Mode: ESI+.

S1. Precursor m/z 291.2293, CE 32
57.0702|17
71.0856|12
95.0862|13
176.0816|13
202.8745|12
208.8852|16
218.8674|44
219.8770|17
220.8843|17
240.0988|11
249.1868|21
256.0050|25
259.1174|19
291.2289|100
Composition C17H32NaO2+; not identified further. Another ion of the same compound would help confirm this. The spectrum may be mixed. Elutes at 943 s.

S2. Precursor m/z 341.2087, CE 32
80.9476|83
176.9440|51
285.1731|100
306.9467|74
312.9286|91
Best ion formula, uncertain: C17H34KO4+. Another ion of the same compound would help confirm this. The spectrum may be mixed. Elutes at 934 s.

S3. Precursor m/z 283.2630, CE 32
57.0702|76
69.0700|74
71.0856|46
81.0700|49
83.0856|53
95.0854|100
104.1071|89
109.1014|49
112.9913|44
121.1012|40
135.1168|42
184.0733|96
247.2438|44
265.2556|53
Small ions: 109.1014 C8H13+, 95.0854 C7H11+, 83.0856 C6H11+, 81.0700 C6H9+, 71.0856 C5H11+, 69.0700 C5H9+, 57.0702 C4H9+. The spectrum may be mixed. Elutes at 942 s.

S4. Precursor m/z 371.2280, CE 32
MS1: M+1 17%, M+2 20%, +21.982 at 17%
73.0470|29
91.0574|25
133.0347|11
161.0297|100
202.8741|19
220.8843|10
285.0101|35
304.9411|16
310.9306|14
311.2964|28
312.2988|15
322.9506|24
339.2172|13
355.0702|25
Best ion formula, uncertain: C16H35O9+. This spectrum alone may not be enough to confirm it. Some main peaks are unassigned, so the spectrum may be mixed. Elutes at 933 s.

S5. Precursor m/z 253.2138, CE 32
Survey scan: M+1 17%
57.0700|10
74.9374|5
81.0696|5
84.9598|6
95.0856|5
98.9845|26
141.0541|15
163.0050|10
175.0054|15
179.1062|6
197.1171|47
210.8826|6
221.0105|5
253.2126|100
Small ions: 57.0700 C4H9+. Elutes at 937 s.

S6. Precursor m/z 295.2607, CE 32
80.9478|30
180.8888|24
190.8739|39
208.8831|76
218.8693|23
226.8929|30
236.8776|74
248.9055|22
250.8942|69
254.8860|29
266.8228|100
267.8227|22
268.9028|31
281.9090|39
Likely inorganic or metal-containing ion. The spectrum may be mixed. Elutes at 936 s.

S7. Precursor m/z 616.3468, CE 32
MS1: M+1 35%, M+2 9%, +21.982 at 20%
98.0605|8 C5H8NO+
110.0604|7 C6H8NO+
122.0611|6 C7H8NO+
124.0763|7 C7H10NO+
140.0710|9 C7H10NO2+
170.0808|20 C8H12NO3+
188.0917|100 C8H14NO4+
206.1011|13
220.0360|11 C11H8O5+•
313.2727|65
335.1565|7
520.3055|7 C25H47NO8P+ (C2H8O4 lost)
532.3051|11 C26H47NO8P+ (CH8O4 lost)
598.3400|7
Likely formula C27H54NO12P ([M+H]+, ion C27H55NO12P+). Likely class: Glycerophospholipids. Elutes at 934 s.
Possible structures for C27H54NO12P [M+H]+ (probability): 34% CCCCCCCCCCCCCCCC(=O)OCC(O)COP(=O)(O)OCCNCC1(O)OCC(O)C(O)C1O | 12% CCCCCCCCCCCCCCCC(=O)OC(CO)COP(=O)(O)OCCNCC1(O)OCC(O)C(O)C1O | 54% not listed

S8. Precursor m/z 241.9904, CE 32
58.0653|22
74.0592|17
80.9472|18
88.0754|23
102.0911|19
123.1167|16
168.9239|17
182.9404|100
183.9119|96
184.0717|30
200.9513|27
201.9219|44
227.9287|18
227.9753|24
Likely inorganic or metal-containing ion. The spectrum may be mixed. Elutes at 939 s.

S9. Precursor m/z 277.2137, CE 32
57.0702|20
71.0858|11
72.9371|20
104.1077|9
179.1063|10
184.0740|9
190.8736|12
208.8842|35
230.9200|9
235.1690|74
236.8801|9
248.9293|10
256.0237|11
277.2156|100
Best ion formula, uncertain: C18H29O2+. The spectrum may be mixed. Elutes at 941 s.

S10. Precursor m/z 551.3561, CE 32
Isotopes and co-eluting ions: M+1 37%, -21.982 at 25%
80.9479|2
107.0489|1 C7H7O+
111.0419|1 C4H8NaO2+
127.0360|2 C4H8NaO3+
137.8293|1
155.0672|1 C6H12NaO3+
171.0630|2 C6H12NaO4+
188.0684|1
199.0929|2
287.1491|1 C14H23O6+
344.6539|1
465.2441|3
551.3554|100 C29H52NaO8+ (precursor)
Likely formula C29H52O8 ([M+Na]+, ion C29H52NaO8+). Likely class: Benzene and substituted derivatives. A better scan would help confirm this. Elutes at 933 s.
Possible structures for C29H52O8 [M+Na]+ (probability): 44% CCCCCCC(C)(C)c1ccc(OCCOCCOCCOCCOCCOCCOCCO)cc1 | 3% CCC(C)(C)CC(C)(C)c1ccc(OCCOCCOCCOCCOCCOCCOCCO)cc1 (in silico) | 53% not listed

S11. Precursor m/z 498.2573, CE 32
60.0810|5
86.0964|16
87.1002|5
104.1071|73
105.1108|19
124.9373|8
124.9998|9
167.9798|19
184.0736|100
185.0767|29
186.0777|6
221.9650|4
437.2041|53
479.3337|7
Small ions: 104.1071 C5H14NO+, 86.0964 C5H12N+. Possible markers: 104.1071 (choline). The spectrum may be mixed. Elutes at 942 s.

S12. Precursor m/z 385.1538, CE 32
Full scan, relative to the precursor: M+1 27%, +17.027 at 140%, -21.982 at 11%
57.0703|3
80.9479|10
82.9448|13
100.1122|6
174.9688|3
266.9825|4
273.0287|100 C12H11NaO4P+
353.1810|5
385.1507|16 C20H27NaO4P+ (precursor)
[M+Na]+ of C20H27O4P, probably 2-Ethylhexyl diphenyl phosphate, CCCCC(CC)COP(=O)(Oc1ccccc1)Oc1ccccc1. Elutes at 933 s.
Possible structures for C20H27O4P [M+Na]+ (probability): 86% 2-Ethylhexyl diphenyl phosphate, CCCCC(CC)COP(=O)(Oc1ccccc1)Oc1ccccc1 | 14% not listed

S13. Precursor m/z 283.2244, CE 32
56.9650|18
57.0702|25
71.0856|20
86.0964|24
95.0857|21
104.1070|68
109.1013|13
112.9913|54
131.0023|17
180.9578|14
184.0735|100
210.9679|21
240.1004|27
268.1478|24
Small ions: 104.1070 C5H14NO+, 71.0856 C5H11+, 57.0702 C4H9+. Possible markers: 104.1070 (choline). The spectrum may be mixed. Elutes at 940 s.

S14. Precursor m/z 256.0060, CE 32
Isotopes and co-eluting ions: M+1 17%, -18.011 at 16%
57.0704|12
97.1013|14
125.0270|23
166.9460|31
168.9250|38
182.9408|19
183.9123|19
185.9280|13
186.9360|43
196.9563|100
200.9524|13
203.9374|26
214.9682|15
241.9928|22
Likely inorganic or metal-containing ion. Elutes at 941 s.

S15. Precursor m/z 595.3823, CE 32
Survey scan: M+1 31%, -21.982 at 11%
80.9481|1
127.0369|2 C4H8NaO3+
148.8607|1
155.0698|2 C8H11O3+
171.0629|2 C6H12NaO4+
199.0952|1 C8H16NaO4+
243.1207|2 C10H20NaO5+
294.9887|1
331.1751|1 C16H27O7+
509.2670|5
595.3820|100 C31H56NaO9+ (precursor)
Likely formula C31H56O9 ([M+Na]+, ion C31H56NaO9+). Likely class: Benzene and substituted derivatives. Elutes at 934 s.
Possible structures for C31H56O9 [M+Na]+ (probability): 34% CCCCCCC(C)(C)c1ccc(OCCOCCOCCOCCOCCOCCOCCOCCO)cc1 | 3% CCC(C)(C)CC(C)(C)c1ccc(OCCOCCOCCOCCOCCOCCOCCOCCO)cc1 (in silico) | 63% not listed

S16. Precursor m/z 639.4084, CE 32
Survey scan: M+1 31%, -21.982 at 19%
71.0401|3
80.9478|2
111.0424|2 C4H8NaO2+
127.0369|2 C4H8NaO3+
155.0670|2 C6H12NaO3+
159.8386|1
166.0031|1
171.0639|1 C6H12NaO4+
199.0950|2 C8H16NaO4+
215.0923|1 C10H15O5+
287.1493|2 C14H23O6+
391.1943|1 C16H32NaO9+
553.2934|6
639.4088|100 C33H60NaO10+ (precursor)
Likely formula C33H60O10 ([M+Na]+, ion C33H60NaO10+). A better scan would help confirm this. Elutes at 935 s.

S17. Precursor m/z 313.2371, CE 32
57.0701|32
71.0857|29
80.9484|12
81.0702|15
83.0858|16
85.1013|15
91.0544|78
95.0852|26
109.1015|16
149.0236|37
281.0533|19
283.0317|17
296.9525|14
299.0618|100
Small ions: 109.1015 C8H13+, 95.0852 C7H11+, 91.0544 C7H7+, 85.1013 C6H13+, 83.0858 C6H11+, 81.0702 C6H9+, 71.0857 C5H11+, 57.0701 C4H9+. Possible markers: 91.0544 (benzyl or tropylium). The spectrum may be mixed. Elutes at 933 s.

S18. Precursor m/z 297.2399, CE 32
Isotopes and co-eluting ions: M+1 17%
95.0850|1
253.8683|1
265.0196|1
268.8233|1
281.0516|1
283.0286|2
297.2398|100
Likely siloxane background ion. A better scan would help confirm this. Elutes at 934 s.

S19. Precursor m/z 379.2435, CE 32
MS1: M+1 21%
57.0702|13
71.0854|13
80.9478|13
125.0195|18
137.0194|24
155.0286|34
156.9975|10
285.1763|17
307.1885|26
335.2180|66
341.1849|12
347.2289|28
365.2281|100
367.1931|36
Small ions: 71.0854 C5H11+, 57.0702 C4H9+. Elutes at 933 s.

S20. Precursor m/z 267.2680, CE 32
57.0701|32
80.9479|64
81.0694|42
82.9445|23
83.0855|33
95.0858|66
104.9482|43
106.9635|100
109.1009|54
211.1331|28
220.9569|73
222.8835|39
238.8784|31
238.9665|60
Best ion formula, uncertain: C18H35O+. The spectrum may be mixed. Elutes at 938 s.

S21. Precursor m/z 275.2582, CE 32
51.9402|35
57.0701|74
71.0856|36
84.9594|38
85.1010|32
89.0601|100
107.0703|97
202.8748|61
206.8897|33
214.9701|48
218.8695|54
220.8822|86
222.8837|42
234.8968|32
Best ion formula, uncertain: C16H35O3+. The spectrum may be mixed. Elutes at 944 s.

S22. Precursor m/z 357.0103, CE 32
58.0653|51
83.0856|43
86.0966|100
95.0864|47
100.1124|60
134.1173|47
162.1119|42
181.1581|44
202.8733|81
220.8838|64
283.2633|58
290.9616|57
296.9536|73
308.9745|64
Likely inorganic or metal-containing ion. A better scan would help confirm this. The spectrum may be mixed. Elutes at 943 s.

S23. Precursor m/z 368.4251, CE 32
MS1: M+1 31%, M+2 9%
57.0701|1 C4H9+
60.0810|4 C3H10N+
71.0859|1 C5H11+
80.9478|1
85.1011|1 C6H13+
92.0998|1
92.1127|1
197.0589|1
283.1779|1
312.1812|1
368.4252|100 C25H54N+ (precursor)
[M]+ of C25H54N; a weak lead is docosyl(trimethyl)azanium, CCCCCCCCCCCCCCCCCCCCCC[N+](C)(C)C or something close to it. Likely class: Organonitrogen compounds. Elutes at 942 s.
Possible structures for C25H54N [M]+ (probability): 60% docosyl(trimethyl)azanium, CCCCCCCCCCCCCCCCCCCCCC[N+](C)(C)C | 40% not listed

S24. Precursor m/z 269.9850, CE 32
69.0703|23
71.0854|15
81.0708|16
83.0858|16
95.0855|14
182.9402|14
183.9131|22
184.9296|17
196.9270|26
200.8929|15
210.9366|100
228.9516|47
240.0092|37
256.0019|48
Small ions: 69.0703 C5H9+. The spectrum may be mixed. Elutes at 940 s.

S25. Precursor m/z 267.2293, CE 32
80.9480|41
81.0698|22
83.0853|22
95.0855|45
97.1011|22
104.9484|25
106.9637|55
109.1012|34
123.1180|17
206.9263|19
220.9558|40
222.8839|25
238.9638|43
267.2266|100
No annotation. The spectrum may be mixed. Elutes at 939 s.

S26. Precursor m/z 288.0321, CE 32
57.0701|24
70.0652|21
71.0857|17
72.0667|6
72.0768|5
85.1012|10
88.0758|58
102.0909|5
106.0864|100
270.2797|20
Small ions: 85.1012 C6H13+, 71.0857 C5H11+, 70.0652 C4H8N+, 57.0701 C4H9+. Possible markers: 70.0652 (proline immonium). The spectrum may be mixed. Elutes at 938 s.

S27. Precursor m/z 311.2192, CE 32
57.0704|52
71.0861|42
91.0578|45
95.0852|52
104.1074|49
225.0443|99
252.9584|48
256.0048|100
Best ion formula, uncertain: C16H32NaO4+. A better scan would help confirm this. The spectrum may be mixed. Elutes at 942 s.

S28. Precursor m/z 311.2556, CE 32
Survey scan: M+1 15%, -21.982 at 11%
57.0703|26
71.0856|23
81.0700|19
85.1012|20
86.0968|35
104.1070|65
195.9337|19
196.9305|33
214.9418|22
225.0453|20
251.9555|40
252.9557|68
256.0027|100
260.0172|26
Small ions: 104.1070 C5H14NO+, 86.0968 C5H12N+, 85.1012 C6H13+, 81.0700 C6H9+, 71.0856 C5H11+, 57.0703 C4H9+. Possible markers: 104.1070 (choline). Elutes at 940 s.

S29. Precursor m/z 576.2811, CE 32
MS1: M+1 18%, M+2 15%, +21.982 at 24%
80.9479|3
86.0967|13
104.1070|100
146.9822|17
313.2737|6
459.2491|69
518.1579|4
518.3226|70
Small ions: 104.1070 C5H14NO+, 86.0967 C5H12N+. Possible markers: 104.1070 (choline). Elutes at 941 s.

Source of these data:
Organism: Homo sapiens
Instrument: Thermo Q Exactive HF-X Orbitrap
Clinical group: low semen quality
Birth outcome: Not-live birth
Material: seminal plasma
Sample: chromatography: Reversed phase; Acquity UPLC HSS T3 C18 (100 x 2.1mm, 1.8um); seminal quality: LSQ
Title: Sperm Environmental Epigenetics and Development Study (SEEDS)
